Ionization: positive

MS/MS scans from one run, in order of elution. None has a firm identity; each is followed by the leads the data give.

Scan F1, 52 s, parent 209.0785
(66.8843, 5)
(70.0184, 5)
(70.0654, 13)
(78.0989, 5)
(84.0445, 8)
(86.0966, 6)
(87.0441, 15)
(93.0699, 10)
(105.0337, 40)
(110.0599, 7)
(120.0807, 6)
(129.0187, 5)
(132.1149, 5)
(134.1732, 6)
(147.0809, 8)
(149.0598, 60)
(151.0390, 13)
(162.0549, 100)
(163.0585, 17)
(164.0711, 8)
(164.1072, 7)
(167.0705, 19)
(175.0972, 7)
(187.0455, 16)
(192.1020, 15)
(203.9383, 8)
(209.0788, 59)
Fragments with one fitting formula: 167.0705 C9H11O3+, 129.0187 C5H5O4+, 93.0699 C7H9+, 87.0441 C4H7O2+, 84.0445 C4H6NO+, 70.0654 C4H8N+. No confident formula. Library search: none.

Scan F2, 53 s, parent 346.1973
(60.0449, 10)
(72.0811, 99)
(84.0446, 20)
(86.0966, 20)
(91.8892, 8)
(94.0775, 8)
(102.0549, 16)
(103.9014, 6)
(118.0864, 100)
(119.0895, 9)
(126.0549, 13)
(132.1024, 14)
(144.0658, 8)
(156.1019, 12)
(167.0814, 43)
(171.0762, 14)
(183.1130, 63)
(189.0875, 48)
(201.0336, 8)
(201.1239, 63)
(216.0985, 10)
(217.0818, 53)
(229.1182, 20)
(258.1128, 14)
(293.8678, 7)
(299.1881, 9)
Tentatively Glu-Val-Val, CC(C)C(NC(=O)C(NC(=O)C(N)CCC(=O)O)C(C)C)C(=O)O or a related isomer (C15H27N3O6, [M+H]+). Class: Polypeptides.
Peak assignments: 229.1182: C10H17N2O4+; 217.0818: C8H13N2O5+; 216.0985: C8H14N3O4+; 201.1239: C9H17N2O3+; 189.0875: C7H13N2O4+; 183.1130: C9H15N2O2+; 171.0762: C7H11N2O3+; 167.0814: C8H11N2O2+; 156.1019: C8H14NO2+; 144.0658: C6H10NO3+; 132.1024: C6H14NO2+; 126.0549: C6H8NO2+; 118.0864: C5H12NO2+; 102.0549: C4H8NO2+; 86.0966: C5H12N+; 84.0446: C4H6NO+; 72.0811: C4H10N+; 60.0449: C2H6NO+
Structure candidates for C15H27N3O6 [M+H]+, most likely first: 0.41 Glu-Val-Val, CC(C)C(NC(=O)C(NC(=O)C(N)CCC(=O)O)C(C)C)C(=O)O; 0.59 other

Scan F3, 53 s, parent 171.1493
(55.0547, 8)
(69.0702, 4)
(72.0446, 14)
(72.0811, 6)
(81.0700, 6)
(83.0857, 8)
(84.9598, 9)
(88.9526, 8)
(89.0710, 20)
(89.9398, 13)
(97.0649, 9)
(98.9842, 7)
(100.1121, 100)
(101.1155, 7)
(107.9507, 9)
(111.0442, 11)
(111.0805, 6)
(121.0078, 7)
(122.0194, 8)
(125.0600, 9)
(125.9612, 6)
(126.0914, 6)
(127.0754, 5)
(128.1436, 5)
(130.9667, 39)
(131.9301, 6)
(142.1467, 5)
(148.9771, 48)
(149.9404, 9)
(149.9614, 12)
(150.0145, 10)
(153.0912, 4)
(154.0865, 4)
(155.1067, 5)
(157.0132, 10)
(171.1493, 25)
Ion C9H19N2O+, likely [M+H]+ of C9H18N2O; structure open.
Peak assignments: 171.1493: C9H19N2O+ (precursor); 128.1436: C8H18N+ (HNCO lost); 126.0914: C7H12NO+ (C2H7N lost); 111.0805: C7H11O+ (C2H8N2 lost); 100.1121: C6H14N+ (C3H5NO lost); 97.0649: C6H9O+ (C3H10N2 lost); 89.0710: C3H9N2O+ (C6H10 lost); 83.0857: C6H11+ (C3H8N2O lost); 81.0700: C6H9+ (C3H10N2O lost); 72.0811: C4H10N+ (C5H9NO lost); 72.0446: C3H6NO+ (C6H13N lost); 69.0702: C5H9+; 55.0547: C4H7+

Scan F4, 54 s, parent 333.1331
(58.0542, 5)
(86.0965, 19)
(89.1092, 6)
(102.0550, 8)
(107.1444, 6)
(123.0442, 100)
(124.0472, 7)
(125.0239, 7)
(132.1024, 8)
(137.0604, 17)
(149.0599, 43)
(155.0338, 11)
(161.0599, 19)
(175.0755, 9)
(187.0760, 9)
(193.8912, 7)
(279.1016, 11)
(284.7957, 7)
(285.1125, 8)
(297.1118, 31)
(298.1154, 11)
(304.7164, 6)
Losses from the precursor: 2 H2O to 297.1118, 3 H2O to 279.1016. Fragments with one fitting formula: 155.0338 C7H7O4+, 132.1024 C6H14NO2+, 125.0239 C6H5O3+, 123.0442 C7H7O2+, 102.0550 C4H8NO2+, 86.0965 C5H12N+. Possible markers: 86.0965 (leucine or isoleucine immonium). No confident formula. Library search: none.

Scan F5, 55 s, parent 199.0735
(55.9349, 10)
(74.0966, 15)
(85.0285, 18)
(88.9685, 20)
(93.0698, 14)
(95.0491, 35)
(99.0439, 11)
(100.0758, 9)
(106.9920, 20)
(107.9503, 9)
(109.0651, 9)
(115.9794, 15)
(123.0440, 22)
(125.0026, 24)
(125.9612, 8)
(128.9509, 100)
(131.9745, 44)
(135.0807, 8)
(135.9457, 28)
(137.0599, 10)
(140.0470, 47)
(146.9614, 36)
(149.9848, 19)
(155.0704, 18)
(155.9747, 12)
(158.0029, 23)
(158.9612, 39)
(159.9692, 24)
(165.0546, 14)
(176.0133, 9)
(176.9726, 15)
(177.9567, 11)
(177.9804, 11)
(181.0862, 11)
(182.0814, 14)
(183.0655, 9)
Probably not a sample metabolite as such: calcium adduct ion, CaC5H16N2O2Na+. A better scan would help confirm this.

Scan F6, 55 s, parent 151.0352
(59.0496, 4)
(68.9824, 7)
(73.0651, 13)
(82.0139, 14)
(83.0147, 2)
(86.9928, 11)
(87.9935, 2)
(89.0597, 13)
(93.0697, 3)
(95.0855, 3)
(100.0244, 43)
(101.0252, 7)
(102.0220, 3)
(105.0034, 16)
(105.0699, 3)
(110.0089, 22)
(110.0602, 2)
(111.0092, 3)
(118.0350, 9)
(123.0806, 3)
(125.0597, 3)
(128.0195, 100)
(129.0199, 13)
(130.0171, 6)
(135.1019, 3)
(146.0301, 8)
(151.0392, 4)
Probably not a sample metabolite as such: magnesium adduct ion, MgC5H7N2O2+.

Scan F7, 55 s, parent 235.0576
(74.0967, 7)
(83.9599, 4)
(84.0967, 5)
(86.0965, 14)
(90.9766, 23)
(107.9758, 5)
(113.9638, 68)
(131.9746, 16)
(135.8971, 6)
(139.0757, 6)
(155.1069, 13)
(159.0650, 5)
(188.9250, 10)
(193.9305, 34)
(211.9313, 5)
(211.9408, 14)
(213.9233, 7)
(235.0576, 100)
Reads as inorganic or metal-containing ion.

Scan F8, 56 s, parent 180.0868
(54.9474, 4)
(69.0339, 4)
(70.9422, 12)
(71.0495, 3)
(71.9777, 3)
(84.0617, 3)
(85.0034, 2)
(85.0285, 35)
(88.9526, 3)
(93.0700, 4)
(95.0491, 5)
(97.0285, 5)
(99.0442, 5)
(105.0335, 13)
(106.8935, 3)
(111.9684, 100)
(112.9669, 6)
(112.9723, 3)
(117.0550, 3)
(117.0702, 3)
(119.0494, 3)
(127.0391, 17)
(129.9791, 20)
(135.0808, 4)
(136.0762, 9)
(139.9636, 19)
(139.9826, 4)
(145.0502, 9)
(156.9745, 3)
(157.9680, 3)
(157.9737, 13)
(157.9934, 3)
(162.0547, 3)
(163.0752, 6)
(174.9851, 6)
Best ion formula, uncertain: C6H14NO5+. Some main peaks are unassigned, so the spectrum may be mixed.
